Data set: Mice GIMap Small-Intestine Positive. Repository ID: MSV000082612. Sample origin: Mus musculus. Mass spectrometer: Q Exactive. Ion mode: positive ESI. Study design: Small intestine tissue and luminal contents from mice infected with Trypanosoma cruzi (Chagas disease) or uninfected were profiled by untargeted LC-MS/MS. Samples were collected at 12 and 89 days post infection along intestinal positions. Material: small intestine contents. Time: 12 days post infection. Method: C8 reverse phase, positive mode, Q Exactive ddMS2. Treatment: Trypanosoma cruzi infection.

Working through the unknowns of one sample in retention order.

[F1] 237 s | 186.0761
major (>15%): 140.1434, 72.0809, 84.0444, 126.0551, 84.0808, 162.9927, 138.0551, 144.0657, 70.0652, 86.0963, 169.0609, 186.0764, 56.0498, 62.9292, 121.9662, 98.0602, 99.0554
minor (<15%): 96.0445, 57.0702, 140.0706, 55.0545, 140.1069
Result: Composition C8H12NO4+; not identified further.
Fragment ions: 186.0764: C8H12NO4+ precursor; 144.0657: C6H10NO3+ (C2H2O lost); 140.0706: C7H10NO2+ (CH2O2 lost); 138.0551: C7H8NO2+ (CH4O2 lost); 126.0551: C6H8NO2+ (C2H4O2 lost); 98.0602: C5H8NO+ (C3H4O3 lost); 96.0445: C5H6NO+ (C3H6O3 lost); 86.0963: C5H12N+ (C3O4 lost); 84.0808: C5H10N+ (C3H2O4 lost); 84.0444: C4H6NO+ (C4H6O3 lost); 72.0809: C4H10N+ (C4H2O4 lost); 70.0652: C4H8N+ (C4H4O4 lost); 57.0702: C4H9+ (C4H3NO4 lost); 56.0498: C3H6N+ (C5H6O4 lost); 55.0545: C4H7+ (C4H5NO4 lost)
Structure candidates, most likely first: 0.08 CC(=O)NC1C2OCC(O2)C(O)C1O as [M+H-H2O]+; 0.03 N-Acetyl-D-Mannosamine, CC(=O)NC(C=O)C(O)C(O)C(O)CO as [M+H-2H2O]+; 0.89 other

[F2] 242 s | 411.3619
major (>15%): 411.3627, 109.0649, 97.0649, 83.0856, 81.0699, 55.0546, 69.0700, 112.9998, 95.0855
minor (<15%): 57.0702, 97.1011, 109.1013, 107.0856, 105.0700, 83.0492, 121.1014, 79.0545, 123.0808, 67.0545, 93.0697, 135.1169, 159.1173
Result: Tentatively Stigmasta-4,22-dien-3-one, CCC(C=CC(C)C1CCC2C3CCC4=CC(=O)CCC4(C)C3CCC12C)C(C)C (C29H46O, [M+H]+). Likely class: Steroids and steroid derivatives.
Fragment ions: 411.3627: C29H47O+ precursor; 159.1173: C12H15+; 135.1169: C10H15+; 123.0808: C8H11O+; 121.1014: C9H13+; 109.1013: C8H13+; 109.0649: C7H9O+; 107.0856: C8H11+; 105.0700: C8H9+; 97.1011: C7H13+; 97.0649: C6H9O+; 95.0855: C7H11+; 93.0697: C7H9+; 83.0856: C6H11+; 83.0492: C5H7O+; 81.0699: C6H9+; 79.0545: C6H7+; 69.0700: C5H9+; 67.0545: C5H7+; 57.0702: C4H9+; 55.0546: C4H7+
Structure candidates for C29H46O [M+H]+, most likely first: 0.56 Stigmasta-4,22-dien-3-one, CCC(C=CC(C)C1CCC2C3CCC4=CC(=O)CCC4(C)C3CCC12C)C(C)C; 0.44 other

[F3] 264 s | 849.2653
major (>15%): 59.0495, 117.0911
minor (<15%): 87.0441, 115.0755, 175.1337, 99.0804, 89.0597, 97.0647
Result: Small ions: 117.0911 C6H13O2+, 115.0755 C6H11O2+, 99.0804 C6H11O+, 97.0647 C6H9O+, 89.0597 C4H9O2+, 87.0441 C4H7O2+, 59.0495 C3H7O+. No confident formula. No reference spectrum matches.

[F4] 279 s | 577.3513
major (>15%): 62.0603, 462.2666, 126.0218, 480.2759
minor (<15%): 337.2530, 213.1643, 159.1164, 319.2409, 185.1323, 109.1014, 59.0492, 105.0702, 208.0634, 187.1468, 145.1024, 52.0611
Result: Ion formula probably C28H53N2O8S+.
Fragment ions: 462.2666: C26H40NO4S+ (C2H13NO4 lost); 337.2530: C16H37N2O3S+; 319.2409: C16H35N2O2S+; 213.1643: C16H21+; 208.0634: C7H14NO4S+; 185.1323: C14H17+; 159.1164: C12H15+; 126.0218: C2H8NO3S+; 109.1014: C8H13+; 105.0702: C8H9+; 62.0603: C2H8NO+; 59.0492: C3H7O+
Structure candidates for C28H49NO8S [M+NH4]+, most likely first: 0.12 CC(CCC(=O)NCCS(=O)(=O)O)C1CCC2C3C(O)CC4CC(OCCO)CCC4(C)C3CC(O)C12C (in silico); 0.88 other

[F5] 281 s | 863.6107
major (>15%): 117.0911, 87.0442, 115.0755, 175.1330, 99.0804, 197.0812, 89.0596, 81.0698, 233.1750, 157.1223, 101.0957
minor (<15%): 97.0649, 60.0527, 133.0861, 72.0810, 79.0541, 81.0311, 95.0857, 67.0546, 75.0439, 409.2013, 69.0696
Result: Small ions: 157.1223 C9H17O2+, 133.0861 C6H13O3+, 117.0911 C6H13O2+, 115.0755 C6H11O2+, 101.0957 C6H13O+, 99.0804 C6H11O+, 97.0649 C6H9O+, 95.0857 C7H11+, 89.0596 C4H9O2+, 87.0442 C4H7O2+, 81.0698 C6H9+, 79.0541 C6H7+, 75.0439 C3H7O2+, 72.0810 C4H10N+, 69.0696 C5H9+, 67.0546 C5H7+. No confident formula. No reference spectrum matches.

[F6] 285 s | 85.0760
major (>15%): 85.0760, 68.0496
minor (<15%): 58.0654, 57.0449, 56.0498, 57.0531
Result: Composition C4H9N2+; not identified further. A better scan would help confirm this.
Fragment ions: 85.0760: C4H9N2+ precursor; 68.0496: C4H6N+ (NH3 lost); 58.0654: C3H8N+ (HCN lost); 57.0449: C2H5N2+ (C2H4 lost); 56.0498: C3H6N+ (CH3N lost)
Structure candidates for C4H8N2 [M+H]+, most likely first: 0.10 4-aminobutanenitrile, N#CCCCN; 0.03 2-methylpropane-1,3-diimine, CC(C=N)C=N; 0.87 other

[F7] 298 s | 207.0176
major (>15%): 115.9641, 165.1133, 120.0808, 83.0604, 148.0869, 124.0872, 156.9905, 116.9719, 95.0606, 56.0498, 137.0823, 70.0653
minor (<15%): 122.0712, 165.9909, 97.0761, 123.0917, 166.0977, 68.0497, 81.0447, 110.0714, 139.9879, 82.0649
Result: Small ions: 95.0606 C5H7N2+, 83.0604 C4H7N2+, 81.0447 C4H5N2+, 70.0653 C4H8N+, 68.0497 C4H6N+, 56.0498 C3H6N+. No confident formula. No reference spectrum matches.

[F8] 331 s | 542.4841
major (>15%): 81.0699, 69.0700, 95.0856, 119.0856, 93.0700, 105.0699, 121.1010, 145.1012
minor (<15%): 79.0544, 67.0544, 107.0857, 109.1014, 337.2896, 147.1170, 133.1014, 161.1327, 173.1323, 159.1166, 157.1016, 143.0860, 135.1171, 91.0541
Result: Small ions: 173.1323 C13H17+, 161.1327 C12H17+, 159.1166 C12H15+, 157.1016 C12H13+, 147.1170 C11H15+, 145.1012 C11H13+, 143.0860 C11H11+, 133.1014 C10H13+, 121.1010 C9H13+, 119.0856 C9H11+, 109.1014 C8H13+, 107.0857 C8H11+, 105.0699 C8H9+, 95.0856 C7H11+, 93.0700 C7H9+, 81.0699 C6H9+, 79.0544 C6H7+, 69.0700 C5H9+, 67.0544 C5H7+. No confident formula. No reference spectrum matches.

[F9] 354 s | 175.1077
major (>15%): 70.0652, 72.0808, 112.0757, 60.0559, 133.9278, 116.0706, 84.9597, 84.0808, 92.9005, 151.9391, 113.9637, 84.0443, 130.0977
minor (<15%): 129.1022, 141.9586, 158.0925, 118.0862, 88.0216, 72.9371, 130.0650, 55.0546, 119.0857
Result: C7H15N2O3+; most likely C7H14N2O3 as [M+H]+. No structure assigned. A better scan would help confirm this.
Fragment ions: 129.1022: C6H13N2O+ (CH2O2 lost); 118.0862: C5H12NO2+ (C2H3NO lost); 116.0706: C5H10NO2+ (C2H5NO lost); 112.0757: C6H10NO+ (CH5NO2 lost); 84.0808: C5H10N+ (C2H5NO3 lost); 84.0443: C4H6NO+ (C3H9NO2 lost); 72.0808: C4H10N+ (C3H5NO3 lost); 70.0652: C4H8N+ (C3H7NO3 lost); 55.0546: C4H7+ (C3H8N2O3 lost)

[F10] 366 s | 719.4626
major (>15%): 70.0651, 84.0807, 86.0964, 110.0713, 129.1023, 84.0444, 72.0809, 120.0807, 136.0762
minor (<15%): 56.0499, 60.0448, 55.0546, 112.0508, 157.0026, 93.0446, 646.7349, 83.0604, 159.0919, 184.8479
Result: Small ions: 136.0762 C8H10NO+, 129.1023 C6H13N2O+, 120.0807 C8H10N+, 112.0508 C4H6N3O+, 110.0713 C5H8N3+, 86.0964 C5H12N+, 84.0807 C5H10N+, 84.0444 C4H6NO+, 72.0809 C4H10N+, 70.0651 C4H8N+, 60.0448 C2H6NO+, 56.0499 C3H6N+, 55.0546 C4H7+. No confident formula. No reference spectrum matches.

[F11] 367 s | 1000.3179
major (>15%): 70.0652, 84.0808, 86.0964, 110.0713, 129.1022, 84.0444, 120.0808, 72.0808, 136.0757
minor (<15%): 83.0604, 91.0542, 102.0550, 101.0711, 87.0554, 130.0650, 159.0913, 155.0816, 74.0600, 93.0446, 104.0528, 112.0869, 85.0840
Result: Small ions: 159.0913 C10H11N2+, 155.0816 C7H11N2O2+, 136.0757 C8H10NO+, 130.0650 C9H8N+, 129.1022 C6H13N2O+, 120.0808 C8H10N+, 110.0713 C5H8N3+, 102.0550 C4H8NO2+, 101.0711 C4H9N2O+, 93.0446 C5H5N2+, 91.0542 C7H7+, 87.0554 C3H7N2O+, 86.0964 C5H12N+, 84.0808 C5H10N+, 84.0444 C4H6NO+, 83.0604 C4H7N2+, 74.0600 C3H8NO+, 72.0808 C4H10N+, 70.0652 C4H8N+. No confident formula. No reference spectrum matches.

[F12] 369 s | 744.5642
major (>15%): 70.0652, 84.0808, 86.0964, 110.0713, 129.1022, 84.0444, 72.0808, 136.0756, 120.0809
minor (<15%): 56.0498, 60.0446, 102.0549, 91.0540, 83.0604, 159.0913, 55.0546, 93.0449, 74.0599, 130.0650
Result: Small ions: 159.0913 C10H11N2+, 136.0756 C8H10NO+, 130.0650 C9H8N+, 129.1022 C6H13N2O+, 120.0809 C8H10N+, 110.0713 C5H8N3+, 102.0549 C4H8NO2+, 93.0449 C5H5N2+, 91.0540 C7H7+, 86.0964 C5H12N+, 84.0808 C5H10N+, 84.0444 C4H6NO+, 83.0604 C4H7N2+, 74.0599 C3H8NO+, 72.0808 C4H10N+, 70.0652 C4H8N+, 60.0446 C2H6NO+, 56.0498 C3H6N+, 55.0546 C4H7+. No confident formula. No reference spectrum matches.

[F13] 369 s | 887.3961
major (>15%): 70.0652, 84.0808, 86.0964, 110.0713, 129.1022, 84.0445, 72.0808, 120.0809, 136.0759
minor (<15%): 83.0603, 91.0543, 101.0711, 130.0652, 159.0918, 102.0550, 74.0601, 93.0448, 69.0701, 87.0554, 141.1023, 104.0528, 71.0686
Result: Small ions: 159.0918 C10H11N2+, 141.1023 C7H13N2O+, 136.0759 C8H10NO+, 130.0652 C9H8N+, 129.1022 C6H13N2O+, 120.0809 C8H10N+, 110.0713 C5H8N3+, 102.0550 C4H8NO2+, 101.0711 C4H9N2O+, 93.0448 C5H5N2+, 91.0543 C7H7+, 87.0554 C3H7N2O+, 86.0964 C5H12N+, 84.0808 C5H10N+, 84.0445 C4H6NO+, 83.0603 C4H7N2+, 74.0601 C3H8NO+, 72.0808 C4H10N+, 70.0652 C4H8N+, 69.0701 C5H9+. No confident formula. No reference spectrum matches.

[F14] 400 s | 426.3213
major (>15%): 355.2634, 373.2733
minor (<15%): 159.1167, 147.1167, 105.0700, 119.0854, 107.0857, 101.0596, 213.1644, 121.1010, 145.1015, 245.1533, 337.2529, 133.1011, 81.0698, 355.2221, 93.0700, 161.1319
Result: Tentatively Muricholic acid, CC(CCC(=O)O)C1CCC2C3C(O)C(O)C4CC(O)CCC4(C)C3CCC12C (C24H40O5, [M+NH4]+). Likely class: Steroids and steroid derivatives.
Fragment ions: 373.2733: C24H37O3+ (2 H2O + NH3 lost); 355.2634: C24H35O2+ (H9NO3 lost); 337.2529: C24H33O+ (H11NO4 lost); 213.1644: C16H21+; 161.1319: C12H17+; 159.1167: C12H15+; 147.1167: C11H15+; 145.1015: C11H13+; 133.1011: C10H13+; 121.1010: C9H13+; 119.0854: C9H11+; 107.0857: C8H11+; 105.0700: C8H9+; 101.0596: C5H9O2+; 93.0700: C7H9+; 81.0698: C6H9+
Structure candidates for C24H40O5 [M+NH4]+, most likely first: 0.70 Muricholic acid, CC(CCC(=O)O)C1CCC2C3C(O)C(O)C4CC(O)CCC4(C)C3CCC12C; 0.05 CC(CCC(=O)O)C1CCC2C3C(O)CC4CC(O)CCC4(C)C3C(O)CC12C; 0.25 other
